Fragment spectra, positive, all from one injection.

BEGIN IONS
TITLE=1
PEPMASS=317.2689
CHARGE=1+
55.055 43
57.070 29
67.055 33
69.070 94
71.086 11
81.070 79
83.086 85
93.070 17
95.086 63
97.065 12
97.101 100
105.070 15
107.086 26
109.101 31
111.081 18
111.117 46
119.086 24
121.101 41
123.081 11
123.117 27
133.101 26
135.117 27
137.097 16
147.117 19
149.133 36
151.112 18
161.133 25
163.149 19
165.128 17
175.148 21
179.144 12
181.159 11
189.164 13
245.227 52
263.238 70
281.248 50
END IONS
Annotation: Assigned ions: 97.101 C7H13+, 83.086 C6H11+, 81.070 C6H9+, 69.070 C5H9+. Likely 9,10-Dihydroxystearic acid, CCCCCCCCC(O)C(O)CCCCCCCC(=O)O or a close isomer (C18H36O4, [M+H]+). Confidence 0.84. RT 645 s.

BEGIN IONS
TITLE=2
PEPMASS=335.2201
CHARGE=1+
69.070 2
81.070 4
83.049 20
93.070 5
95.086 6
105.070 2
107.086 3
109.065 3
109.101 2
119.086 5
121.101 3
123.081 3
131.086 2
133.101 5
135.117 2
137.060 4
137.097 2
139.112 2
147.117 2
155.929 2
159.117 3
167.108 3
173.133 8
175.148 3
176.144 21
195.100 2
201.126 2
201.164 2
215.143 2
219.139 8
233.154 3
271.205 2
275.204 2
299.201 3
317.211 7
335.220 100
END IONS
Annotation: Ion formula probably C18H32NaO4+. This scan alone may not settle the call. Confidence 0.74. RT 669 s.

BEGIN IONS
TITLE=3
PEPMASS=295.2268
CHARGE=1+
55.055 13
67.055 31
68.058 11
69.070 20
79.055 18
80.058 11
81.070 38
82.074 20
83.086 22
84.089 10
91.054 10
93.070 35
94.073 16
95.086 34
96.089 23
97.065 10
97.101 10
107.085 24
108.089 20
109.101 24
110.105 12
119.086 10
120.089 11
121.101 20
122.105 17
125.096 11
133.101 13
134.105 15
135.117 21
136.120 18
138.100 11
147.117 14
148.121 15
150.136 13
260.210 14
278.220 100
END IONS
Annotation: Main product ions: 95.086 C7H11+, 93.070 C7H9+, 81.070 C6H9+. The ion is C18H31O3+. Confidence 0.98. RT 656 s.

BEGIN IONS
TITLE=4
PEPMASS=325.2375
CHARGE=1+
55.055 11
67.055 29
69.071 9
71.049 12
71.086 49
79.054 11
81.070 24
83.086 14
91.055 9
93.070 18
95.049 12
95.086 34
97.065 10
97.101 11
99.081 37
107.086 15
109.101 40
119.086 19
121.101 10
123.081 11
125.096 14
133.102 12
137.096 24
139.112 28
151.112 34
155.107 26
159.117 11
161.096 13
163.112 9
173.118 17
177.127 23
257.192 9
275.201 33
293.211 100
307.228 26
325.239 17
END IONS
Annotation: Fragment formulas: 293.211 C18H29O3+, 151.112 C10H15O+, 109.101 C8H13+, 99.081 C6H11O+, 95.086 C7H11+, 71.086 C5H11+. A weak lead: FA 18:3;O2 methyl ester, C19H32O4, [M+H]+. Confidence 0.53. RT 667 s.

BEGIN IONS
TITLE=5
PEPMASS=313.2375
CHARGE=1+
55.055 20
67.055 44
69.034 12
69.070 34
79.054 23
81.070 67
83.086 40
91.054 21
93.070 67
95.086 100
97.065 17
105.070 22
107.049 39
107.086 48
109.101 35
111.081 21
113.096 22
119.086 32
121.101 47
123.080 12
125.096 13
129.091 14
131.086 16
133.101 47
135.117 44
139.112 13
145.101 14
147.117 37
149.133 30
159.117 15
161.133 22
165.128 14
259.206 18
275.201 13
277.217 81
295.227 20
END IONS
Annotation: A weak lead: FA 18:1;O3, C18H34O5, [M+H-H2O]+. Confidence 0.51. RT 658 s.

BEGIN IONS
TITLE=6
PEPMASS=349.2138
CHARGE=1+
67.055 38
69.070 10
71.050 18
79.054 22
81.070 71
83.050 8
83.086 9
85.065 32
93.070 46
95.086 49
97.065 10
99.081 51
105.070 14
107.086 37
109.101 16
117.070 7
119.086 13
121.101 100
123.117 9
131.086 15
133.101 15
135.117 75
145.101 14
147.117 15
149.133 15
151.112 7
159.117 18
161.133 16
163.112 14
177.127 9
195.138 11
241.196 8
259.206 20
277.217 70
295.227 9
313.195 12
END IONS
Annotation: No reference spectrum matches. Candidate ion formulas, none certain: C17H34O5P+ 0.41; C19H29N2O4+ 0.14; C22H30NaO2+ 0.09. Fragments with one fitting formula: 135.117 C10H15+, 121.101 C9H13+, 107.086 C8H11+, 99.081 C6H11O+, 95.086 C7H11+, 93.070 C7H9+, 81.070 C6H9+, 67.055 C5H7+. RT 638 s.

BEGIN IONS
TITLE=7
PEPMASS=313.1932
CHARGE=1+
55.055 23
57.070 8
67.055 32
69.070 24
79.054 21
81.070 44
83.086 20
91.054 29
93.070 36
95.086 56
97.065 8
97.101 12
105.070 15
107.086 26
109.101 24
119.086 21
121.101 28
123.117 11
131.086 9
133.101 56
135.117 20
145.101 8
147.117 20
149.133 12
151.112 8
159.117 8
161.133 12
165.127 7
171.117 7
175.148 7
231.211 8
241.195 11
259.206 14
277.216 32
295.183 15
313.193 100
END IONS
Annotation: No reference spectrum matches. Candidate ion formulas, none certain: C17H30O3P+ 0.34. Mass differences fit H2O to 295.183, HCl to 277.216. Fragments with one fitting formula: 133.101 C10H13+, 121.101 C9H13+, 107.086 C8H11+, 95.086 C7H11+, 93.070 C7H9+, 91.054 C7H7+, 81.070 C6H9+, 67.055 C5H7+. Commonly read as 91.054 (benzyl or tropylium), though other structures fit. RT 687 s.

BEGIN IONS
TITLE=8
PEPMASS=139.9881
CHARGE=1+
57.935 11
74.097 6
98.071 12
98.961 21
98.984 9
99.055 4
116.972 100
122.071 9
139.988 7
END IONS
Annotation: Likely nickel adduct ion: NiC4H6N2+. Confidence 0.60. RT 863 s.

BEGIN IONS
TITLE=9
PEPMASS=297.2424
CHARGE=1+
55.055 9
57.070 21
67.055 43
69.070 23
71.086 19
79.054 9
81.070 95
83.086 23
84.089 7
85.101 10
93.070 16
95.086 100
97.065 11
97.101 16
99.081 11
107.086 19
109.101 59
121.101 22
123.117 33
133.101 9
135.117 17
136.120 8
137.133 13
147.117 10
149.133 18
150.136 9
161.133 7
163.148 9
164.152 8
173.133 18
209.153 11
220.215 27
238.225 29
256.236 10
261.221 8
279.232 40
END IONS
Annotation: A weak lead: FA 18:1;O2, C18H34O4, [M+H-H2O]+. Confidence 0.54. RT 703 s.

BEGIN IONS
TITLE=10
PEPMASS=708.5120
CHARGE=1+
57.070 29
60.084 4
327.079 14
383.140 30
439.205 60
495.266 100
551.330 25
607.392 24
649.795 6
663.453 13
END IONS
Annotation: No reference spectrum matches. Candidate ion formulas, none certain: C44H71NO4P+ 0.10. Mass differences fit C2H7N to 663.453. Fragments with one fitting formula: 57.070 C4H9+. RT 784 s.

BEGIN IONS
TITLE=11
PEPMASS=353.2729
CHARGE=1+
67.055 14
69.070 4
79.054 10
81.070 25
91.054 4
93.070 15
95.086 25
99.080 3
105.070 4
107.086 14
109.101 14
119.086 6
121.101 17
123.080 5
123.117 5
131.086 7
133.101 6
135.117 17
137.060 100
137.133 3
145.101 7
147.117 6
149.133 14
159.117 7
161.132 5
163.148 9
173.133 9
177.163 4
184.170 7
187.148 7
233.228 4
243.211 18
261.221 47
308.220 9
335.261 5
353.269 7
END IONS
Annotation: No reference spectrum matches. Formula: undetermined. Fragments with one fitting formula: 149.133 C11H17+, 135.117 C10H15+, 121.101 C9H13+, 109.101 C8H13+, 95.086 C7H11+, 93.070 C7H9+, 81.070 C6H9+, 67.055 C5H7+. RT 685 s.

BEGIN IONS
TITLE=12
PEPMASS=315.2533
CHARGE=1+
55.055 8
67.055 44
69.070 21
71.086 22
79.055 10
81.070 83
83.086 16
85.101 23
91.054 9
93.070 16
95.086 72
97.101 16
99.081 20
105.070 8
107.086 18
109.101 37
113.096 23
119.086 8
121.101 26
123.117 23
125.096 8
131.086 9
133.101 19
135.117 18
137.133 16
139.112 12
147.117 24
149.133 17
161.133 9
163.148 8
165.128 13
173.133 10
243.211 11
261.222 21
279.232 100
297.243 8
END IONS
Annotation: Ion C18H35O4+, likely [M+H]+ of C18H34O4; structure open. Confidence 0.93. RT 675 s.

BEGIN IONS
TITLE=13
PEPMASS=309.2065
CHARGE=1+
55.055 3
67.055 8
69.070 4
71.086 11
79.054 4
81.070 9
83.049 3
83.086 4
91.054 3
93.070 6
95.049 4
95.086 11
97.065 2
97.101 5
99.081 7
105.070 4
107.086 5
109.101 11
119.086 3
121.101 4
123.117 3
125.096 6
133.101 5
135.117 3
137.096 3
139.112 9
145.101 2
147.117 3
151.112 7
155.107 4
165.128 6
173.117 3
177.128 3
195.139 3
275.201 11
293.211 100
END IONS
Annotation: Fragments: 109.101 C8H13+, 71.086 C5H11+. The ion is C18H29O4+. RT 689 s.

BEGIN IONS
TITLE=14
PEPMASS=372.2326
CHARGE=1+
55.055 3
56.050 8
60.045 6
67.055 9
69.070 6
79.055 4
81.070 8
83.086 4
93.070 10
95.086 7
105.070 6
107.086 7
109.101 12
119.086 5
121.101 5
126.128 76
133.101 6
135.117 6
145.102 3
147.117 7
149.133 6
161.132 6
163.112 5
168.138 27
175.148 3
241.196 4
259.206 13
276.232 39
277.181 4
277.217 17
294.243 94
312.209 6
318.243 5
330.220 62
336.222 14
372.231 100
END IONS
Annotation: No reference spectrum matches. Formula: undetermined. Fragments with one fitting formula: 168.138 C10H18NO+, 126.128 C8H16N+, 109.101 C8H13+, 107.086 C8H11+, 93.070 C7H9+, 81.070 C6H9+, 67.055 C5H7+, 56.050 C3H6N+. RT 686 s.

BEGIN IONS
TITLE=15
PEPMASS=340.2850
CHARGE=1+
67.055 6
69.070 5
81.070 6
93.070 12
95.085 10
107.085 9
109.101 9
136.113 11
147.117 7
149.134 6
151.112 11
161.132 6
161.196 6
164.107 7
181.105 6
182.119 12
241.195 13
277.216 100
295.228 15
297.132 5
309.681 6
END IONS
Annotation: Fragments: 295.228 C18H31O3+, 277.216 C18H29O2+, 241.195 C18H25+. Ion C20H38NO3+, likely [M+NH4]+ of C20H34O3; structure open. Confidence 0.88. RT 725 s.

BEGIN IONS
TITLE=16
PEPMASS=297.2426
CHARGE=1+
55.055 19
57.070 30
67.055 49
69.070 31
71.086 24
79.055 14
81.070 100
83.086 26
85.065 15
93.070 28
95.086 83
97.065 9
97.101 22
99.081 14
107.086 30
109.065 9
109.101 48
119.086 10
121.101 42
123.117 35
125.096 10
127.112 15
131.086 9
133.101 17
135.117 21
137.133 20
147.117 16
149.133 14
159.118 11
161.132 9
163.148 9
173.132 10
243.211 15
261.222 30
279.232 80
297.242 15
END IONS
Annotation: Main product ions: 279.232 C18H31O2+, 121.101 C9H13+, 109.101 C8H13+, 95.086 C7H11+, 81.070 C6H9+, 67.055 C5H7+. A weak lead: FA 18:1;O2, C18H34O4, [M+H-H2O]+. Confidence 0.55. RT 698 s.

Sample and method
Source given for the study: 818|Bacteroides thetaiotaomicron
Acquired on: Q Exactive
Preparation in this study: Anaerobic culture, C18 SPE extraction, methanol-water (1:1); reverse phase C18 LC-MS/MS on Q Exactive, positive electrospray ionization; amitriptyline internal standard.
Time: 0 h
Method: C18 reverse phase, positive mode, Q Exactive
Medium: PSB
Extract: C18 SPE, methanol-water (1:1)
Treatment: Pickles extract
Data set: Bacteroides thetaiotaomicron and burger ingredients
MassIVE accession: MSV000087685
